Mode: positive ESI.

add_spectrum(spectrum_id=1, z="1+", pepmass=784.4903, mz=[73.0649, 87.0443, 89.0599, 91.8896, 117.0911, 131.0706, 133.0861, 175.0970, 177.1128], abundance=[0.022, 0.208, 1.000, 0.020, 0.022, 0.056, 0.475, 0.024, 0.107], assignment=["", "C4H7O2+", "C4H9O2+ (*CCOCCO)", "", "", "C6H11O3+", "C6H13O3+ (*CCOCCOCCO)", "", "C8H17O4+ (*CCOCCOCCOCCO)"])
Result: [M+NH4]+ of C34H70O18, probably HO-PEG17-OH, OCCOCCOCCOCCOCCOCCOCCOCCOCCOCCOCCOCCOCCOCCOCCOCCOCCO. Class: Organooxygen compounds. RT = 3.0 min.
Structure candidates for C34H70O18 [M+NH4]+, most likely first: HO-PEG17-OH, OCCOCCOCCOCCOCCOCCOCCOCCOCCOCCOCCOCCOCCOCCOCCOCCOCCO: 87%; none of these: 13%

add_spectrum(spectrum_id=2, z="1+", pepmass=243.1594, mz=[59.0497, 99.0443, 101.0599, 119.0857, 123.0807, 129.0547, 147.0806, 151.1118, 161.0964, 179.1070, 183.1018, 189.0910, 207.1019, 225.1129], abundance=[0.878, 0.170, 0.241, 0.137, 0.142, 0.136, 0.184, 0.118, 0.270, 0.420, 0.315, 0.167, 1.000, 0.120], assignment=["C3H7O+", "C5H7O2+", "C5H9O2+", "C9H11+", "C8H11O+", "C6H9O3+", "C10H11O+ (loss of C3H12O3)", "C10H15O+ (loss of C3H8O3)", "C11H13O+ (loss of C2H10O3)", "C11H15O2+ (loss of C2H8O2)", "C10H15O3+ (loss of C3H8O)", "", "", ""])
Result: Ion C13H23O4+, likely [M+H]+ of C13H22O4; structure open. RT = 2.7 min

add_spectrum(spectrum_id=3, z="1+", pepmass=373.2225, mz=[83.0495, 95.0857, 107.0856, 109.1013, 119.0857, 121.1017, 123.0804, 133.1012, 135.1169, 137.0963, 151.1483, 175.1483, 193.1589, 211.1694], abundance=[0.061, 0.215, 0.093, 0.729, 0.345, 0.105, 0.099, 0.189, 1.000, 0.145, 0.104, 0.553, 0.644, 0.538], assignment=["C5H7O+", "C7H11+", "C8H11+", "C8H13+", "C9H11+", "C9H13+", "C8H11O+", "C10H13+", "C10H15+", "C9H13O+", "C11H19+", "C13H19+", "C13H21O+", "C13H23O2+"])
Result: Ion C19H33O7+, likely [M+H]+ of C19H32O7; structure open. Class: Fatty Acyls. RT = 2.9 min.
Structure candidates for C19H32O7 [M+H]+, most likely first: CC1=CC(=O)CC(C)(C)C1CCC(C)OC1OC(CO)C(O)C(O)C1O: 12%; none of these: 88%

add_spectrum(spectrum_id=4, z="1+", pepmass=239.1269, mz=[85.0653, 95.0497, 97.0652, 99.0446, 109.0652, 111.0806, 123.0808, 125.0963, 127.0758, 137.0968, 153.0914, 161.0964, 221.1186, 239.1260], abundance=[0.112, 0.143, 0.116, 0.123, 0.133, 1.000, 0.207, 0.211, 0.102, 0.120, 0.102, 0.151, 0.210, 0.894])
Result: By mass alone: 153.0914 C9H13O2+, 137.0968 C9H13O+, 127.0758 C7H11O2+, 125.0963 C8H13O+, 123.0808 C8H11O+, 111.0806 C7H11O+, 109.0652 C7H9O+, 99.0446 C5H7O2+, 97.0652 C6H9O+, 95.0497 C6H7O+, 85.0653 C5H9O+. RT = 2.5 min

add_spectrum(spectrum_id=5, z="1+", pepmass=696.4382, mz=[87.0442, 89.0599, 131.0706, 133.0861, 177.1125], abundance=[0.162, 1.000, 0.041, 0.473, 0.102], assignment=["C4H7O2+", "C4H9O2+ (*CCOCCO)", "C6H11O3+", "C6H13O3+ (*CCOCCOCCO)", "C8H17O4+ (*CCOCCOCCOCCO)"])
Result: [M+NH4]+ of C30H62O16, probably HO-PEG15-OH, OCCOCCOCCOCCOCCOCCOCCOCCOCCOCCOCCOCCOCCOCCOCCO. RT = 2.9 min.
Structure candidates for C30H62O16 [M+NH4]+, most likely first: HO-PEG15-OH, OCCOCCOCCOCCOCCOCCOCCOCCOCCOCCOCCOCCOCCOCCOCCO: 89%; none of these: 11%

add_spectrum(spectrum_id=6, z="1+", pepmass=635.3853, mz=[59.9535, 63.0058, 85.0583, 87.0443, 89.0599, 91.8888, 91.8935, 112.1367, 131.0714, 133.0863, 177.1126, 219.2090, 324.1563, 599.5330], abundance=[0.028, 0.030, 0.035, 0.159, 1.000, 0.036, 0.049, 0.028, 0.042, 0.447, 0.089, 0.034, 0.033, 0.041], assignment=["", "", "", "C4H7O2+", "C4H9O2+ (*CCOCCO)", "", "", "", "C6H11O3+", "C6H13O3+ (*CCOCCOCCO)", "C8H17O4+ (*CCOCCOCCOCCO)", "", "", ""])
Result: [M+H]+ of C28H58O15, probably HO-PEG14-OH, OCCOCCOCCOCCOCCOCCOCCOCCOCCOCCOCCOCCOCCOCCO. Class: Organooxygen compounds. RT = 2.8 min.
Structure candidates for C28H58O15 [M+H]+, most likely first: HO-PEG14-OH, OCCOCCOCCOCCOCCOCCOCCOCCOCCOCCOCCOCCOCCOCCO: 82%; none of these: 18%

add_spectrum(spectrum_id=7, z="1+", pepmass=361.1649, mz=[137.0600, 140.0481, 151.0755, 153.0550, 155.0700, 161.0601, 163.0759, 167.0708, 181.0499, 181.0861, 189.0914, 207.1026, 257.1181, 285.1121], abundance=[0.089, 0.041, 0.064, 0.051, 0.064, 0.062, 0.040, 0.108, 1.000, 0.133, 0.143, 0.059, 0.046, 0.065], assignment=["C8H9O2+", "", "C9H11O2+", "C8H9O3+", "C8H11O3+", "C10H9O2+", "", "C9H11O3+", "C9H9O4+", "C10H13O3+", "C12H13O2+", "C12H15O3+", "C16H17O3+", "C17H17O4+ (loss of C3H8O2)"])
Result: Ion C20H25O6+, likely [M+H]+ of C20H24O6; structure open. RT = 2.8 min

add_spectrum(spectrum_id=8, z="1+", pepmass=249.1337, mz=[83.0857, 111.0808, 131.0857, 145.1012, 157.0862, 159.0807, 161.0961, 171.1172, 175.0966, 187.0758, 189.0916, 191.1069, 213.1120, 231.1424], abundance=[0.988, 0.583, 0.929, 0.471, 0.437, 0.893, 0.502, 0.611, 1.000, 0.587, 0.542, 0.440, 0.933, 0.485], assignment=["C6H11+", "C7H11O+", "C10H11+", "", "C8H13O3+ (loss of C3H8O3)", "C11H11O+ (loss of H10O5)", "", "", "C8H15O4+ (loss of C3H6O2)", "", "", "", "C11H17O4+ (loss of 2 H2O)", ""])
Result: Tentatively the lipid MG 8:1;O2 (C11H20O6, [M+H]+). RT = 2.6 min

add_spectrum(spectrum_id=9, z="1+", pepmass=592.3905, mz=[53.0751, 58.0611, 58.9786, 78.0604, 87.0443, 89.0599, 133.0862, 177.1127, 312.2400, 312.2691, 559.2872], abundance=[0.043, 0.034, 0.032, 0.058, 0.150, 1.000, 0.672, 0.130, 0.078, 0.059, 0.051], assignment=["", "", "", "", "C4H7O2+", "C4H9O2+", "C6H13O3+", "C8H17O4+", "", "C22H34N+", ""])
Result: Ion C26H58NO13+, likely [M+NH4]+ of C26H54O13; structure open. RT = 2.7 min.
Structure candidates for C26H54O13 [M+NH4]+, most likely first: CCOCCOCCOCCOCCOCCOCCOCCOCCOCCOCCOCCOCCO: 43%; OCCOCCOCCOCCOCCOCCCCOCCOCCOCCOCCOCCOCCO: 5%; none of these: 52%

add_spectrum(spectrum_id=10, z="1+", pepmass=547.3328, mz=[87.0442, 89.0599, 131.0703, 133.0861, 177.1124], abundance=[0.103, 1.000, 0.026, 0.451, 0.080], assignment=["C4H7O2+", "C4H9O2+", "", "C6H13O3+", "C8H17O4+"])
Result: Tentatively dodecaethylene glycol, OCCOCCOCCOCCOCCOCCOCCOCCOCCOCCOCCOCCO (C24H50O13, [M+H]+). RT = 2.7 min.
Structure candidates for C24H50O13 [M+H]+, most likely first: dodecaethylene glycol, OCCOCCOCCOCCOCCOCCOCCOCCOCCOCCOCCOCCO: 65%; none of these: 35%

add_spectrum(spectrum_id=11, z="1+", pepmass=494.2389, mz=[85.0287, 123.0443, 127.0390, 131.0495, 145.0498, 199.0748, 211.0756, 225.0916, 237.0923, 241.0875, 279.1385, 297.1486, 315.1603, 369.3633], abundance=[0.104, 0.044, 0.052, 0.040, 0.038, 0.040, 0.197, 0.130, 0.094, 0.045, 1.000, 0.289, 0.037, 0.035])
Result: Ion C25H36NO9+, likely [M+NH4]+ of C25H32O9; structure open. Some main peaks are unassigned, so the spectrum may be mixed. RT = 2.7 min

add_spectrum(spectrum_id=12, z="1+", pepmass=290.2328, mz=[71.0494, 109.1015, 123.0805, 127.1120, 135.0808, 149.1333, 151.1120, 181.0494, 191.1431, 195.1023, 209.1541, 227.1646, 255.1234, 290.2350], abundance=[0.114, 0.621, 0.114, 0.551, 0.089, 0.086, 0.239, 0.094, 0.128, 0.225, 0.562, 1.000, 0.098, 0.131], assignment=["C4H7O+", "C8H13+", "C8H11O+", "C8H15O+", "C9H11O+", "C11H17+", "C10H15O+", "", "C13H19O+ (loss of C2H13NO3)", "", "C13H21O2+ (loss of C2H11NO2)", "C13H23O3+ (loss of C2H9NO)", "", "precursor"])
Result: Tentative composition C15H32NO4+. RT = 2.7 min

add_spectrum(spectrum_id=13, z="1+", pepmass=311.1470, mz=[71.0495, 93.0701, 95.0859, 99.0443, 107.0855, 109.0649, 109.1013, 121.1011, 123.0808, 125.0968, 127.0759, 275.1641, 293.1385, 311.1466], abundance=[0.102, 0.094, 0.105, 0.196, 0.100, 0.133, 0.109, 0.099, 0.140, 0.171, 0.096, 0.101, 0.175, 1.000], assignment=["C4H7O+", "C7H9+", "C7H11+", "C5H7O2+", "C8H11+", "C7H9O+", "C8H13+", "C9H13+", "C8H11O+", "C8H13O+", "C7H11O2+", "", "", "precursor"])
Result: Ion C14H24NaO6+, likely [M+Na]+ of C14H24O6; structure open. RT = 2.5 min

add_spectrum(spectrum_id=14, z="1+", pepmass=255.1592, mz=[97.0649, 99.0442, 99.0807, 109.0650, 111.0808, 127.0754, 137.0963, 149.0963, 177.0917, 195.1002, 219.1023, 219.1382, 237.1127, 237.1486], abundance=[0.241, 1.000, 0.253, 0.328, 0.550, 0.244, 0.294, 0.305, 0.312, 0.674, 0.377, 0.278, 0.196, 0.700], assignment=["C6H9O+", "C5H7O2+", "C6H11O+", "C7H9O+", "C7H11O+", "C7H11O2+", "C9H13O+", "C10H13O+", "C11H13O2+ (loss of C3H10O2)", "", "", "C14H19O2+ (loss of 2 H2O)", "", "C14H21O3+ (loss of H2O)"])
Result: Ion C14H23O4+, likely [M+H]+ of C14H22O4; structure open. RT = 2.5 min

add_spectrum(spectrum_id=15, z="1+", pepmass=740.4644, mz=[73.0651, 87.0443, 89.0599, 117.0909, 131.0706, 133.0861, 175.0971, 177.1123], abundance=[0.020, 0.197, 1.000, 0.027, 0.058, 0.548, 0.022, 0.119], assignment=["", "C4H7O2+", "C4H9O2+ (*CCOCCO)", "", "C6H11O3+", "C6H13O3+ (*CCOCCOCCO)", "", "C8H17O4+ (*CCOCCOCCOCCO)"])
Result: [M+NH4]+ of C32H66O17, probably HO-PEG16-OH, OCCOCCOCCOCCOCCOCCOCCOCCOCCOCCOCCOCCOCCOCCOCCOCCO. Class: Organooxygen compounds. RT = 2.9 min.
Structure candidates for C32H66O17 [M+NH4]+, most likely first: HO-PEG16-OH, OCCOCCOCCOCCOCCOCCOCCOCCOCCOCCOCCOCCOCCOCCOCCOCCO: 84%; none of these: 16%

add_spectrum(spectrum_id=16, z="1+", pepmass=313.2013, mz=[81.0338, 89.0599, 125.0597, 127.1120, 133.0865, 151.0393, 151.0755, 163.1122, 169.0500, 181.0502, 189.0922, 191.1070, 209.1174, 295.0816], abundance=[0.102, 0.403, 0.181, 0.090, 0.155, 1.000, 0.126, 0.088, 0.063, 0.136, 0.075, 0.082, 0.393, 0.087], assignment=["C5H5O+", "", "C7H9O2+", "C8H15O+", "", "C8H7O3+", "C9H11O2+", "C11H15O+", "C8H9O4+", "", "", "", "C12H17O3+", ""])
Result: Ion C17H29O5+, likely [M+H]+ of C17H28O5; structure open. RT = 2.7 min.
Structure candidates for C17H28O5 [M+H]+, most likely first: Arteether, CCOC1OC2OC3(C)CCC4C(C)CCC(C1C)C24OO3: 8%; CCC1OC(=O)C(C)C(O)C(C)CC(C)(O)C(=O)C=CC1C: 3%; none of these: 89%

add_spectrum(spectrum_id=17, z="1+", pepmass=253.1421, mz=[81.0700, 99.0442, 107.0856, 109.0651, 111.0807, 125.0600, 135.0810, 175.1121, 177.0913, 189.1277, 209.1177, 217.1230, 235.1331, 253.1416], abundance=[0.120, 0.405, 0.133, 0.655, 0.144, 0.178, 0.160, 0.171, 0.122, 0.154, 0.150, 0.149, 0.382, 1.000], assignment=["C6H9+", "C5H7O2+", "C8H11+", "C7H9O+", "C7H11O+", "C7H9O2+", "C9H11O+", "C12H15O+ (loss of H7NaO3)", "", "", "", "", "", "precursor"])
Result: Tentative composition C12H22NaO4+. This spectrum alone may not be enough to confirm it. RT = 2.9 min

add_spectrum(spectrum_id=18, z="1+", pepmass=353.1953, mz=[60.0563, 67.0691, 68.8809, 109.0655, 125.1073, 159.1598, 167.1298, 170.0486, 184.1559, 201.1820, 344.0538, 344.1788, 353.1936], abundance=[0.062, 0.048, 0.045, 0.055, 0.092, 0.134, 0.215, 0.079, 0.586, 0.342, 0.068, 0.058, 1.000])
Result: By mass alone: 167.1298 C8H15N4+, 125.1073 C7H13N2+. RT = 2.7 min

add_spectrum(spectrum_id=19, z="1+", pepmass=423.2015, mz=[107.0495, 133.0651, 137.0597, 151.0755, 161.0606, 163.0756, 167.0705, 177.0917, 181.0864, 193.0865, 218.7908, 233.1180, 287.1246, 423.1995], abundance=[0.041, 0.056, 0.056, 0.062, 0.059, 0.210, 1.000, 0.044, 0.060, 0.199, 0.025, 0.041, 0.055, 0.083], assignment=["C7H7O+", "C9H9O+", "C8H9O2+", "C9H11O2+", "C10H9O2+", "C10H11O2+", "C9H11O3+", "C11H13O2+", "C10H13O3+", "C11H13O3+", "", "C14H17O3+", "", "precursor"])
Result: Tentatively 5,5'-Dimethoxysecoisolariciresinol, COc1cc(CC(CO)C(CO)Cc2cc(OC)c(O)c(OC)c2)cc(OC)c1O (C22H30O8, [M+H]+). Class: Dibenzylbutane lignans. RT = 2.9 min.
Structure candidates for C22H30O8 [M+H]+, most likely first: 5,5'-Dimethoxysecoisolariciresinol, COc1cc(CC(CO)C(CO)Cc2cc(OC)c(O)c(OC)c2)cc(OC)c1O: 54%; COc1cc(CC(O)C(O)CC(O)CCc2cc(OC)c(O)c(OC)c2)ccc1O: 4%; none of these: 42%

add_spectrum(spectrum_id=20, z="1+", pepmass=572.2712, mz=[131.0491, 151.0756, 161.0599, 163.0757, 167.0706, 179.0706, 181.0500, 181.0861, 193.0862, 233.1185, 237.1126, 355.1547, 387.1809, 405.1913], abundance=[0.041, 0.037, 0.047, 0.173, 1.000, 0.040, 0.065, 0.089, 0.219, 0.038, 0.038, 0.082, 0.063, 0.092], assignment=["C9H7O+", "", "C10H9O2+", "C10H11O2+", "C9H11O3+", "C10H11O3+", "C9H9O4+", "C10H13O3+", "C11H13O3+", "", "", "", "", "C22H29O7+"])
Result: Tentatively Ssioriside, COc1cc(CC(CO)C(COC2OCC(O)C(O)C2O)Cc2cc(OC)c(O)c(OC)c2)cc(OC)c1O or a related isomer (C27H38O12, [M+NH4]+). Class: Lignan glycosides. RT = 2.9 min.
Structure candidates for C27H38O12 [M+NH4]+, most likely first: Ssioriside, COc1cc(CC(CO)C(COC2OCC(O)C(O)C2O)Cc2cc(OC)c(O)c(OC)c2)cc(OC)c1O: 69%; none of these: 31%

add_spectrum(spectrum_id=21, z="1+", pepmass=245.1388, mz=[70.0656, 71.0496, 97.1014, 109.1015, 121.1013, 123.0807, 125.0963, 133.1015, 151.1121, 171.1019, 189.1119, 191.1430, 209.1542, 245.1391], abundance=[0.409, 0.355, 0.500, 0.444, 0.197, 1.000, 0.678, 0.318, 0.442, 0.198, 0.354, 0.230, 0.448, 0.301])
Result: By mass alone: 171.1019 C9H15O3+, 151.1121 C10H15O+, 125.0963 C8H13O+, 123.0807 C8H11O+, 121.1013 C9H13+, 109.1015 C8H13+, 97.1014 C7H13+, 71.0496 C4H7O+, 70.0656 C4H8N+. Commonly read as 70.0656 (proline immonium), though other structures fit. RT = 2.5 min

add_spectrum(spectrum_id=22, z="1+", pepmass=760.3036, mz=[78.0584, 118.8750, 167.0705, 173.0598, 190.0629, 205.0859, 217.0855, 235.0973, 265.1075, 312.2148, 312.2477, 351.1238, 417.3198, 442.7487], abundance=[0.084, 0.062, 0.167, 0.516, 0.080, 1.000, 0.295, 0.147, 0.191, 0.091, 0.123, 0.071, 0.063, 0.070], assignment=["", "", "C9H11O3+", "C11H9O2+", "", "C12H13O3+", "C13H13O3+", "C13H15O4+", "C14H17O5+", "", "", "C21H19O5+", "", ""])
Result: [M+NH4]+ of C34H46O18; probably Eleutheroside E, COc1cc(C2OCC3C(c4cc(OC)c(OC5OC(CO)C(O)C(O)C5O)c(OC)c4)OCC23)cc(OC)c1OC1OC(CO)C(O)C(O)C1O or a near isomer. RT = 2.6 min.
Structure candidates for C34H46O18 [M+NH4]+, most likely first: Eleutheroside E, COc1cc(C2OCC3C(c4cc(OC)c(OC5OC(CO)C(O)C(O)C5O)c(OC)c4)OCC23)cc(OC)c1OC1OC(CO)C(O)C(O)C1O: 77%; none of these: 23%

add_spectrum(spectrum_id=23, z="1+", pepmass=295.1329, mz=[85.0651, 99.0442, 111.0806, 121.0395, 125.0596, 199.0762, 211.0761, 213.0907, 235.0762, 237.0913, 249.0922, 253.0866, 259.1113, 277.1205], abundance=[0.116, 0.082, 0.074, 0.084, 0.089, 0.088, 0.364, 0.071, 0.088, 0.240, 0.131, 0.208, 0.170, 1.000], assignment=["C5H9O+", "C5H7O2+", "C7H11O+", "", "C7H9O2+", "C13H11O2+ (loss of C6H8O)", "C14H11O2+ (loss of C5H8O)", "C14H13O2+ (loss of C5H6O)", "C16H11O2+ (loss of C3H8O)", "C16H13O2+ (loss of C3H6O)", "C17H13O2+ (loss of C2H6O)", "C16H13O3+ (loss of C3H6)", "C19H15O+ (loss of 2 H2O)", ""])
Result: Ion C19H19O3+, likely [M+H]+ of C19H18O3; structure open. RT = 2.6 min

add_spectrum(spectrum_id=24, z="1+", pepmass=504.3383, mz=[78.0573, 87.0446, 89.0599, 98.1140, 131.0706, 133.0861, 170.1649, 177.1122, 221.1392, 312.2106, 312.2419, 312.2760, 402.1654, 459.2809], abundance=[0.059, 0.063, 1.000, 0.041, 0.040, 0.654, 0.049, 0.128, 0.051, 0.082, 0.108, 0.063, 0.047, 0.071], assignment=["", "C4H7O2+", "C4H9O2+", "", "C6H11O3+", "C6H13O3+", "", "C8H17O4+", "C10H21O5+", "", "", "", "", "C20H43O11+ (loss of C2H7N)"])
Result: Tentatively CCOCCOCCOCCOCCOCCOCCOCCOCCOCCOCCO (C22H46O11, [M+NH4]+). Class: Organooxygen compounds. RT = 2.5 min.
Structure candidates for C22H46O11 [M+NH4]+, most likely first: CCOCCOCCOCCOCCOCCOCCOCCOCCOCCOCCO: 62%; OCCOCCOCCOCCOCCCCOCCOCCOCCOCCOCCO: 3%; none of these: 35%

add_spectrum(spectrum_id=25, z="1+", pepmass=193.1224, mz=[93.0702, 105.0700, 107.0857, 115.0545, 119.0859, 121.0845, 133.0650, 133.1011, 135.0807, 147.1176, 161.0599, 165.1281, 175.1125, 193.1217], abundance=[0.064, 0.695, 0.097, 0.080, 0.078, 0.070, 0.764, 0.220, 0.201, 0.153, 1.000, 0.104, 0.087, 0.130], assignment=["C7H9+", "C8H9+ (loss of C4H8O2)", "C8H11+ (loss of C4H6O2)", "C9H7+ (loss of C3H10O2)", "C9H11+ (loss of C3H6O2)", "", "C9H9O+ (loss of C3H8O)", "C10H13+ (loss of C2H4O2)", "C9H11O+ (loss of C3H6O)", "C11H15+ (loss of CH2O2)", "", "C11H17O+ (loss of CO)", "C12H15O+ (loss of H2O)", "precursor"])
Result: The ion is C12H17O2+. RT = 2.7 min

add_spectrum(spectrum_id=26, z="1+", pepmass=172.1333, mz=[56.0501, 67.0547, 69.0703, 91.0544, 93.0700, 95.0857, 109.1014, 111.0807, 111.1170, 119.0857, 136.1123, 137.0963, 154.1229, 172.1335], abundance=[0.329, 0.148, 0.161, 0.073, 0.063, 0.108, 0.433, 0.028, 0.043, 0.106, 0.075, 0.132, 1.000, 0.308], assignment=["C3H6N+", "C5H7+", "C5H9+", "C7H7+ (loss of C2H11NO2)", "C7H9+ (loss of C2H9NO2)", "C7H11+ (loss of C2H7NO2)", "C8H13+ (loss of CH5NO2)", "", "C8H15+ (loss of CH3NO2)", "C9H11+ (loss of 2 H2O + NH3)", "C9H14N+ (loss of 2 H2O)", "C9H13O+ (loss of H2O + NH3)", "C9H16NO+ (loss of H2O)", "precursor"])
Result: Ion C9H18NO2+, likely [M+H]+ of C9H17NO2; structure open. RT = 2.5 min

add_spectrum(spectrum_id=27, z="1+", pepmass=197.1285, mz=[56.0501, 67.0547, 69.0703, 91.0544, 93.0700, 95.0857, 109.1014, 119.0857, 136.1124, 137.0963, 151.0393, 154.1228, 180.1025, 197.1290], abundance=[0.123, 0.232, 0.047, 0.047, 0.035, 0.041, 0.291, 0.054, 0.033, 1.000, 0.035, 0.749, 0.034, 0.137], assignment=["C3H6N+", "C5H7+", "C5H9+", "C7H7+", "", "C7H11+", "C8H13+ (loss of C2H4N2O2)", "C9H11+ (loss of CH6N2O2)", "", "C9H13O+ (loss of CH4N2O)", "", "C9H16NO+ (loss of HNCO)", "", "precursor"])
Result: Ion C10H17N2O2+, likely [M+H]+ of C10H16N2O2; structure open. RT = 2.5 min

add_spectrum(spectrum_id=28, z="1+", pepmass=202.1804, mz=[71.0862, 107.0856, 109.0651, 121.1014, 138.0638, 143.1069, 149.0965, 167.1069, 185.1174, 202.1806], abundance=[0.030, 0.090, 0.028, 0.041, 0.025, 1.000, 0.087, 0.233, 0.042, 0.154], assignment=["", "C8H11+ (loss of C3H13NO2)", "", "C9H13+ (loss of C2H11NO2)", "", "C8H15O2+ (*CCOC(=O)CCCCC)", "", "", "", "precursor"])
Result: [M]+ of C11H24NO2, probably Hexanoylcholine, CCCCCC(=O)OCC[N+](C)(C)C. Class: Organonitrogen compounds. RT = 2.6 min.
Structure candidates for C11H24NO2 [M]+, most likely first: Hexanoylcholine, CCCCCC(=O)OCC[N+](C)(C)C: 72%; none of these: 28%

add_spectrum(spectrum_id=29, z="1+", pepmass=213.1487, mz=[93.0700, 95.0856, 107.0494, 107.0857, 109.0650, 125.0599, 135.0803, 135.1167, 137.0963, 153.0910, 155.1071, 163.0761, 167.0706, 195.1018], abundance=[0.269, 0.197, 0.450, 0.260, 0.220, 0.168, 0.339, 0.297, 0.353, 0.245, 0.170, 0.240, 1.000, 0.371], assignment=["C7H9+", "C7H11+", "C7H7O+", "C8H11+", "C7H9O+", "C7H9O2+ (loss of C5H12O)", "C9H11O+ (loss of C3H10O2)", "C10H15+ (loss of C2H6O3)", "C9H13O+ (loss of C3H8O2)", "C9H13O2+ (loss of C3H8O)", "C9H15O2+ (loss of C3H6O)", "", "", ""])
Result: Ion C12H21O3+, likely [M+H]+ of C12H20O3; structure open. RT = 2.5 min

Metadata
Organism: Homo sapiens
Mass spectrometer: Q Exactive
Material: skin swab
Title: Pharm vs Control Skin study
Tags: Skin, Metabolomics, Drugs
